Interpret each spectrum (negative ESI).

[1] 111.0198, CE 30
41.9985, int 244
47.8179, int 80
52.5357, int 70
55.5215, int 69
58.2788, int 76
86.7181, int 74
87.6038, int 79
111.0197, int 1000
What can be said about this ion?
Ion formula C4H3N2O2-; adduct and structure open. A better scan would help confirm this. Elutes at 8.0 min.

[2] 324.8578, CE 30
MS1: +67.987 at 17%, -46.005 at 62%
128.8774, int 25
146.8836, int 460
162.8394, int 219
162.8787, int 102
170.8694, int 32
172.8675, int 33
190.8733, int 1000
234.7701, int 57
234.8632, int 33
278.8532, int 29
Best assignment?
Likely inorganic or metal-containing ion. (p = 0.80). Elutes at 7.8 min.

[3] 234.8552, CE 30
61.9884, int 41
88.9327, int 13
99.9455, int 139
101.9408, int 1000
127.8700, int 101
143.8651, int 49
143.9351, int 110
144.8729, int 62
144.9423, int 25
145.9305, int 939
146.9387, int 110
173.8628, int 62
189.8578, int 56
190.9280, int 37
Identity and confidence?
Likely inorganic or metal-containing ion. (p = 0.80). Elutes at 7.9 min.

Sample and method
Organism: Mus musculus
Acquired on: Thermo Orbitrap Exploris 120
Strain: C57BL/6J
Material: ileal contents
Dose: 24 mg/kg
Time: 8 weeks
Treatment: sodium fluoride (gavage)
Extract: 80% methanol-water
Data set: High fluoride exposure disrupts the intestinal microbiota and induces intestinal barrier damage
